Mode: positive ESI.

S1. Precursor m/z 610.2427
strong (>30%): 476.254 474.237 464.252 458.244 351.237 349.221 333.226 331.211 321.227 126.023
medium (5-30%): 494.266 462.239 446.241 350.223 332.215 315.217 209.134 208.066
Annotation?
Ion formula probably C26H44NO11S2+. This ion alone may not settle the call. Eluted at 2.4 min.
Assigned peaks: 126.023 = C2H8NO3S+; 208.066 = C7H14NO4S+; 209.134 = C16H17+

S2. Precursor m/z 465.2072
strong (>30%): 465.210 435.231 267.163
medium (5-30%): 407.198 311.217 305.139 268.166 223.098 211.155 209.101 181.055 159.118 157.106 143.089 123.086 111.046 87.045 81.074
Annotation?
Fragments with one fitting formula: 111.046 C6H7O2+, 87.045 C4H7O2+. No confident formula. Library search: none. Eluted at 3.1 min.

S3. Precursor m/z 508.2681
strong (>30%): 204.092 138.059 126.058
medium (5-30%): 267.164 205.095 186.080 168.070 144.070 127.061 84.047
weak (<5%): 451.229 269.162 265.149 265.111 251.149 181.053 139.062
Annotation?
Candidate ion formulas, none certain: C21H44NNaO9P+ 0.15. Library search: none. Eluted at 3.2 min.

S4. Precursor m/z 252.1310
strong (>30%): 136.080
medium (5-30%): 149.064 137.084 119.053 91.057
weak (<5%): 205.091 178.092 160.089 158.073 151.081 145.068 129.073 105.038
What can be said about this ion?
No confident formula. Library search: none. Eluted at 3.3 min.

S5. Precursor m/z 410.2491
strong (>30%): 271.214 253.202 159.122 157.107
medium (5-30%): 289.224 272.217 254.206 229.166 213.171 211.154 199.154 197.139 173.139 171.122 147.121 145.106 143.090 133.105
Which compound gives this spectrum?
Candidate ion formulas, none certain: C21H36N3O3S+ 0.30. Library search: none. Eluted at 3.3 min.

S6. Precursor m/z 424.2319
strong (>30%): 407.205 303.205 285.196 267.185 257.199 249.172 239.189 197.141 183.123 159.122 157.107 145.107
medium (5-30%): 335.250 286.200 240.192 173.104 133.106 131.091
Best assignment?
Neutral losses: NH3 to 407.205. Candidate ion formulas, none certain: C21H34N3O4S+ 0.08. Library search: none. Eluted at 3.8 min.

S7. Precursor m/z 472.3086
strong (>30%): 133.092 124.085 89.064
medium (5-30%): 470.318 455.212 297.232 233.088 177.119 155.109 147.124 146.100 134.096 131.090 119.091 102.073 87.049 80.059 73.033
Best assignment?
Fragments with one fitting formula: 155.109 C9H15O2+, 147.124 C5H15N4O+. No confident formula. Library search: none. Eluted at 3.9 min.

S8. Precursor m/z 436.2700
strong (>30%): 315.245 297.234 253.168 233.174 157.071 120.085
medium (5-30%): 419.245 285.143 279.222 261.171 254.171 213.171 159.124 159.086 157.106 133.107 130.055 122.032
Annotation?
Neutral losses: NH3 to 419.245. No confident formula. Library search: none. Eluted at 4.1 min.

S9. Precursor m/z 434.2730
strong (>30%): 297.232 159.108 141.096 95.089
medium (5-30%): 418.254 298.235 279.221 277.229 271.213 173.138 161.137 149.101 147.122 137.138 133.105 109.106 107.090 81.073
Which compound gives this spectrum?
Ion formula probably C21H40NO8+. The call may need more than this one scan. Much of the strong signal is not assigned to this ion. Eluted at 4.2 min.

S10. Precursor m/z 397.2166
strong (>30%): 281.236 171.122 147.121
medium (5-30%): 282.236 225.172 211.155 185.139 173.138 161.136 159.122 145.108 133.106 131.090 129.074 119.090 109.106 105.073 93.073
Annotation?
Candidate ion formulas, none certain: C20H33N2O4S+ 0.11. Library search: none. Eluted at 4.3 min.

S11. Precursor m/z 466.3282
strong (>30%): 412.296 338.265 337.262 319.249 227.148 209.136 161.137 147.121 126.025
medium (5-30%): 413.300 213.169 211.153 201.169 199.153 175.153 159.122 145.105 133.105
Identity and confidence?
Ion formula probably C23H49NO6P+. The call may need more than this one scan. Much of the strong signal is not assigned to this ion. Eluted at 4.4 min.

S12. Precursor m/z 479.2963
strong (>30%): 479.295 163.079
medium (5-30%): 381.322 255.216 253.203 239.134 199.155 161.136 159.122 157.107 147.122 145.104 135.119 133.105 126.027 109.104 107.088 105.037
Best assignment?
Neutral losses: H3PO4 to 381.322. Candidate ion formulas, none certain: C26H43N2O4S+ 0.08. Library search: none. Eluted at 4.5 min.

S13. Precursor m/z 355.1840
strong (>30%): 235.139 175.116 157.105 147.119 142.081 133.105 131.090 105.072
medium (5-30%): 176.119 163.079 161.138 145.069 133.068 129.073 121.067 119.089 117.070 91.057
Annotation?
Candidate ion formulas, none certain: C21H27N2OS+ 0.39. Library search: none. Eluted at 4.8 min.

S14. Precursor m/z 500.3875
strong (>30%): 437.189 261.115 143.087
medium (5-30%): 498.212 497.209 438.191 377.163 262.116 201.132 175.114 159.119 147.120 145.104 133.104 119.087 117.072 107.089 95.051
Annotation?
Fragments with one fitting formula: 95.051 C6H7O+. No confident formula. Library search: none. Eluted at 5.0 min.

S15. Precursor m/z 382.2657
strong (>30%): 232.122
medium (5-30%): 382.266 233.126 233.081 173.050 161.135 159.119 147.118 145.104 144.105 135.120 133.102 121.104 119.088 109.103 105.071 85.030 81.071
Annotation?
Fragments with one fitting formula: 109.103 C8H13+, 85.030 C4H5O2+. No confident formula. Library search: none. Eluted at 5.0 min.

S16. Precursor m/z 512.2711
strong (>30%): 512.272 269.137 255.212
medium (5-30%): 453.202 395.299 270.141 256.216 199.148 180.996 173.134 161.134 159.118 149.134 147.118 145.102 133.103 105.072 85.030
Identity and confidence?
Neutral losses: C3H9N to 453.202. Fragments with one fitting formula: 149.134 C11H17+, 85.030 C4H5O2+. Candidate ion formulas, none certain: C22H42NO12+ 0.47. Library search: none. Eluted at 5.4 min.

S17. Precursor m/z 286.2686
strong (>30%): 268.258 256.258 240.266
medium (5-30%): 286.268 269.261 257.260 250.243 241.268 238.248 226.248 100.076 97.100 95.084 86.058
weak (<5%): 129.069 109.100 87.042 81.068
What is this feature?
Neutral losses: H2O to 268.258, CH2O to 256.258, CH2O2 to 240.266. No confident formula. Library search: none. Eluted at 6.3 min.

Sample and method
Organism or sample type: Homo sapiens
MS platform: maXis
Preparation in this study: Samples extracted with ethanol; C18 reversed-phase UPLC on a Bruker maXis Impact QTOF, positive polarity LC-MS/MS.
Method: C18 RP-UPLC maXis Impact positive mode
Clinical group: healthy late preterm infant
Material: feces
